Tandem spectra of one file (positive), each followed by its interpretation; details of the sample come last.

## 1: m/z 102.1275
{56.0495, 5};{58.0651, 47} C3H8N+ (C3H8 lost);{72.0806, 16} C4H10N+ (C2H6 lost);{74.0599, 25};{74.0962, 107} C4H12N+ (C2H4 lost);{85.0282, 6};{102.1275, 999} C6H16N+ (precursor)
-> [M+H]+ of C6H15N, probably Triethylamine, CCN(CC)CC. Class: Organonitrogen compounds. RT = 14.2 min.
Candidates for C6H15N [M+H]+, with the chance of each: Triethylamine, CCN(CC)CC: 0.77; other: 0.23

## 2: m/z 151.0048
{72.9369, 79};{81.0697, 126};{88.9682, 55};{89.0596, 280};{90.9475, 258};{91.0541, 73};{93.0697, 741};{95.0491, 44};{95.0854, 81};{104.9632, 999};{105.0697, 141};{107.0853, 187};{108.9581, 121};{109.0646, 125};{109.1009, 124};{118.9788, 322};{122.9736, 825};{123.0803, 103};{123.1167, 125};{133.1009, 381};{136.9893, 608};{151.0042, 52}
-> Reads as inorganic or metal-containing ion. RT = 14.6 min

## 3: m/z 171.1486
{57.0699, 59} C4H9+;{69.0699, 20} C5H9+;{72.0443, 163} C3H6NO+ (C6H13N lost);{73.0283, 35};{81.0699, 14};{83.0854, 57} C6H11+ (C3H8N2O lost);{87.0440, 29};{89.0707, 376} C3H9N2O+ (C6H10 lost);{95.0853, 15};{97.0646, 19} C6H9O+ (C3H10N2 lost);{107.0852, 20} C8H11+ (CH8N2O lost);{109.1012, 16} C8H13+ (CH6N2O lost);{111.0803, 39} C7H11O+ (C2H8N2 lost);{115.0389, 16};{125.0957, 50} C8H13O+ (CH6N2 lost);{135.0803, 16};{143.0855, 67};{153.0411, 15};{153.0906, 74};{156.0932, 24};{157.0174, 60};{171.1489, 999} C9H19N2O+ (precursor)
-> Tentatively 3-Cyclohexyl-1,1-dimethylurea, CN(C)C(=O)NC1CCCCC1 or a related isomer (C9H18N2O, [M+H]+). RT = 14.2 min.
Candidates for C9H18N2O [M+H]+, with the chance of each: 3-Cyclohexyl-1,1-dimethylurea, CN(C)C(=O)NC1CCCCC1: 0.36; other: 0.64

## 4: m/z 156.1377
{58.0652, 999} C3H8N+ (C6H10O lost);{69.0698, 28};{83.0490, 76} C5H7O+ (C4H11N lost);{98.9840, 47};{139.0751, 21};{156.1380, 711} C9H18NO+ (precursor)
-> Tentatively Triacetonamine, CC1(C)CC(=O)CC(C)(C)N1 or a related isomer (C9H17NO, [M+H]+). Class: Piperidines. RT = 14.2 min.
Candidates for C9H17NO [M+H]+, with the chance of each: Triacetonamine, CC1(C)CC(=O)CC(C)(C)N1: 0.44; other: 0.56

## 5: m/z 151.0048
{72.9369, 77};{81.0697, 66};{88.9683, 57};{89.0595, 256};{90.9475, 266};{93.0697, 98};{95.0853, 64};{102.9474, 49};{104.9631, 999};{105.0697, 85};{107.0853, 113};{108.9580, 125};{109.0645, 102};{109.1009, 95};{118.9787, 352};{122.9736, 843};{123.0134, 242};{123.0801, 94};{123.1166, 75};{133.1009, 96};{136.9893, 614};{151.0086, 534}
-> Reads as inorganic or metal-containing ion. RT = 14.2 min

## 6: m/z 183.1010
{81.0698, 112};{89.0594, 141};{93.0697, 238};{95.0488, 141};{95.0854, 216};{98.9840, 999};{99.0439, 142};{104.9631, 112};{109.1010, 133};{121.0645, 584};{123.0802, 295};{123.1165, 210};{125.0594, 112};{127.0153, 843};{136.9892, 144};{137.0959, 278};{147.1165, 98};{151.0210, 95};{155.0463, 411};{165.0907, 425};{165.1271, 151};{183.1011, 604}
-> Mass differences fit H2O to 165.0907, CH2O2 to 137.0959, C2H4O2 to 123.0802, C2H2O3 to 109.1010. Low-mass fragments fit 123.1165 C9H15+, 109.1010 C8H13+, 95.0854 C7H11+, 93.0697 C7H9+, 89.0594 C4H9O2+, 81.0698 C6H9+. No formula scored well. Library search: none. RT = 14.2 min

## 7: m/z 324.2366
{57.0335, 98} C3H5O+;{59.0492, 999} C3H7O+;{62.0860, 21};{69.0698, 38};{75.0437, 21};{87.0440, 33};{87.0803, 24};{97.0647, 146} C6H9O+;{99.0802, 54} C6H11O+;{101.0597, 32};{111.0261, 27};{115.0751, 881} C6H11O2+;{117.0907, 328} C6H13O2+;{154.0319, 45};{156.0475, 65};{169.0048, 234};{175.1326, 41} C9H19O3+;{210.0371, 31};{213.1620, 22};{214.0260, 249};{271.1330, 23};{289.1790, 39}
-> Best ion formula, uncertain: C15H34NO6+. RT = 14.6 min

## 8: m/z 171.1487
{57.0700, 46} C4H9+;{69.0698, 29} C5H9+;{71.0489, 11};{72.0443, 175} C3H6NO+ (C6H13N lost);{73.0282, 28};{83.0854, 42} C6H11+ (C3H8N2O lost);{87.0439, 19};{89.0708, 407} C3H9N2O+ (C6H10 lost);{93.0697, 13};{95.0854, 13};{107.0852, 23} C8H11+ (CH8N2O lost);{111.0440, 47};{111.0803, 37} C7H11O+ (C2H8N2 lost);{115.0387, 18};{125.0959, 57} C8H13O+ (CH6N2 lost);{129.0696, 14};{135.1166, 15};{143.0855, 67};{153.0907, 100};{156.0929, 29};{157.0177, 43};{171.1487, 999} C9H19N2O+ (precursor)
-> Tentatively 3-Cyclohexyl-1,1-dimethylurea, CN(C)C(=O)NC1CCCCC1 or a related isomer (C9H18N2O, [M+H]+). RT = 14.4 min.
Candidates for C9H18N2O [M+H]+, with the chance of each: 3-Cyclohexyl-1,1-dimethylurea, CN(C)C(=O)NC1CCCCC1: 0.36; other: 0.64

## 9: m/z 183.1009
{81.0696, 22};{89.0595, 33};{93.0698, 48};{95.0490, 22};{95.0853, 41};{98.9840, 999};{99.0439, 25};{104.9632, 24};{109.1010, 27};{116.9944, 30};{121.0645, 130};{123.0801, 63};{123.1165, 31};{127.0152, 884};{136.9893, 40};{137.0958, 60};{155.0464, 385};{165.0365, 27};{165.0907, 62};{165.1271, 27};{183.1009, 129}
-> Ion formula C10H15O3+; adduct and structure open. Some main peaks are unassigned, so the spectrum may be mixed. RT = 14.4 min

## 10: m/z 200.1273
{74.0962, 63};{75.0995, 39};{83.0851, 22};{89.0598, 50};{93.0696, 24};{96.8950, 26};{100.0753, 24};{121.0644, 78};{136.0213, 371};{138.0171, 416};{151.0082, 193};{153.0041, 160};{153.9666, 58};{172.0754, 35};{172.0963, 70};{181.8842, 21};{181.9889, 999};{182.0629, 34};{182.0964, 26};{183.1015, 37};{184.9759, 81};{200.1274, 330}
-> Ion formula C10H18NO3+; adduct and structure open. This scan alone may not settle the call. RT = 14.2 min

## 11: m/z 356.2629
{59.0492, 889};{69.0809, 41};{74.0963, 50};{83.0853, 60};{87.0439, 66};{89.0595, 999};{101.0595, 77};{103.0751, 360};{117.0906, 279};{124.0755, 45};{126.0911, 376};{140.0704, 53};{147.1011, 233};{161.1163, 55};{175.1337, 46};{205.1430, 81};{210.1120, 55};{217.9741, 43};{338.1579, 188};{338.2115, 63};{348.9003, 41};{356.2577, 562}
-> Low-mass fragments fit 89.0595 C4H9O2+, 87.0439 C4H7O2+, 83.0853 C6H11+, 74.0963 C4H12N+, 59.0492 C3H7O+. Often a marker: 89.0595 (polyethylene glycol unit); isomers are possible. No formula scored well. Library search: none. RT = 14.5 min

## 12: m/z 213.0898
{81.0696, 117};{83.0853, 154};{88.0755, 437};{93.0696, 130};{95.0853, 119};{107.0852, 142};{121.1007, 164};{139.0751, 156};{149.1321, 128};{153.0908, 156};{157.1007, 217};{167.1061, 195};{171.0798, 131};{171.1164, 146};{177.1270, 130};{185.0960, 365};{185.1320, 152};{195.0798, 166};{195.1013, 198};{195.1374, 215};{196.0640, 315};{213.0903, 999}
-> Best ion formula, uncertain: C14H13O2+. This spectrum alone may not be enough to confirm it. RT = 14.4 min

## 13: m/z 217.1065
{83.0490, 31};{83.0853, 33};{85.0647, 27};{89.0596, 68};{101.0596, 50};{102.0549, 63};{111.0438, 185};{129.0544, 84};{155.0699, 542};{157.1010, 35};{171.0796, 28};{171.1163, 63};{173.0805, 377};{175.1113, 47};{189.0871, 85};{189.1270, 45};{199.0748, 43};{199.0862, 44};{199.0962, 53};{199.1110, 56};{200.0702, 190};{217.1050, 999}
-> Low-mass fragments fit 89.0596 C4H9O2+, 83.0853 C6H11+. No formula scored well. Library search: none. RT = 14.3 min

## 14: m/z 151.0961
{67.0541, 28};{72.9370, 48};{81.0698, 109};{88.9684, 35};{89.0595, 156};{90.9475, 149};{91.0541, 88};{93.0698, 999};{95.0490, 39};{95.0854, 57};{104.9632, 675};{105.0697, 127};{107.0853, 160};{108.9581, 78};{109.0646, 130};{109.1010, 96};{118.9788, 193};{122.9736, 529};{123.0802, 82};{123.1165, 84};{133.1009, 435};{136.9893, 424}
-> Likely formula C6H14O4 ([M+H]+, ion C6H15O4+). Some main peaks are unassigned, so the spectrum may be mixed. RT = 14.5 min

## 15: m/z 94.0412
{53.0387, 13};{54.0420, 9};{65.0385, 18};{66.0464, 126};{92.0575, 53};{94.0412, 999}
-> Mass differences fit CO to 66.0464. Low-mass fragments fit 65.0385 C5H5+, 53.0387 C4H5+. No formula scored well. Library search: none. RT = 14.5 min

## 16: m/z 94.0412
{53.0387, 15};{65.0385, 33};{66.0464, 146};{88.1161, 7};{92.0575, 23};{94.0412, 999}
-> Mass differences fit CO to 66.0464. Low-mass fragments fit 65.0385 C5H5+, 53.0387 C4H5+. No formula scored well. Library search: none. RT = 14.3 min

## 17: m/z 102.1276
{56.0496, 7};{57.0700, 5} C4H9+ (C2H7N lost);{58.0652, 50} C3H8N+ (C3H8 lost);{72.0806, 15} C4H10N+ (C2H6 lost);{74.0599, 28};{74.0963, 108} C4H12N+ (C2H4 lost);{102.1275, 999} C6H16N+ (precursor)
-> [M+H]+ of C6H15N, probably Triethylamine, CCN(CC)CC. Class: Organonitrogen compounds. RT = 14.4 min.
Candidates for C6H15N [M+H]+, with the chance of each: Triethylamine, CCN(CC)CC: 0.77; other: 0.23

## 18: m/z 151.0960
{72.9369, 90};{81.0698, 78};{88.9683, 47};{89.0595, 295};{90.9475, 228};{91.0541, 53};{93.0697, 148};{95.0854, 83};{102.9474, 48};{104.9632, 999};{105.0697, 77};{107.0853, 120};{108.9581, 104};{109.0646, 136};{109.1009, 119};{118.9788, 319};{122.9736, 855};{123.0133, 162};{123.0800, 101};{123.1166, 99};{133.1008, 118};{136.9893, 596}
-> Likely formula C6H14O4 ([M+H]+, ion C6H15O4+). Some main peaks are unassigned, so the spectrum may be mixed. RT = 14.3 min

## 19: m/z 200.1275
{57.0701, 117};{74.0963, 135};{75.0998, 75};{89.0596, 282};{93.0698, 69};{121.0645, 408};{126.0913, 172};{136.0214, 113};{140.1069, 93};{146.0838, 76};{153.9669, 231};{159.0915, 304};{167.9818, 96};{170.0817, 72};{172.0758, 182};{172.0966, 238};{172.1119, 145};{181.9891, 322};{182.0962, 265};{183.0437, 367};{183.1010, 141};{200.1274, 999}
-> Ion formula C10H18NO3+; adduct and structure open. RT = 14.4 min

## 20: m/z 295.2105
{57.0336, 42} C3H5O+;{59.0492, 999} C3H7O+;{97.0646, 21};{103.0752, 365} C5H11O2+;{117.0908, 79} C6H13O2+;{161.1169, 35};{175.1114, 22};{203.1427, 27};{217.1218, 24};{231.1372, 54};{235.1113, 40};{235.1321, 27};{237.0903, 52};{249.1100, 27};{249.1261, 20};{249.1476, 31};{253.1219, 23};{259.1324, 53};{267.1371, 22};{277.1049, 35};{277.1419, 66};{277.1786, 22}
-> Likely formula C14H30O6 ([M+H]+, ion C14H31O6+). This scan alone may not settle the call. RT = 14.2 min

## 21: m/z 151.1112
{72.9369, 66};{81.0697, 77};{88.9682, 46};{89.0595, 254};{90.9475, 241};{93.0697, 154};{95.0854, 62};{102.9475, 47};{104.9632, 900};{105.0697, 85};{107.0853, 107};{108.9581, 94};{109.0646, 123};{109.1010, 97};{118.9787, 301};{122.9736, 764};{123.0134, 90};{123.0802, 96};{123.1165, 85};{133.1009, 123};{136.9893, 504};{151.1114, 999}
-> Best ion formula, uncertain: C10H15O+. Some main peaks are unassigned, so the spectrum may be mixed. RT = 14.3 min

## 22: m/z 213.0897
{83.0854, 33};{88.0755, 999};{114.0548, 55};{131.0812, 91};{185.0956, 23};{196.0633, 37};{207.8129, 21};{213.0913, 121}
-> Best ion formula, uncertain: C14H13O2+. This spectrum alone may not be enough to confirm it. Some main peaks are unassigned, so the spectrum may be mixed. RT = 14.6 min

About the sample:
MS platform: Q Exactive HF
Setting: river, Luxembourg monitoring
Material: river surface water
Method: LC-HRMS Q Exactive HF, positive mode
Extract: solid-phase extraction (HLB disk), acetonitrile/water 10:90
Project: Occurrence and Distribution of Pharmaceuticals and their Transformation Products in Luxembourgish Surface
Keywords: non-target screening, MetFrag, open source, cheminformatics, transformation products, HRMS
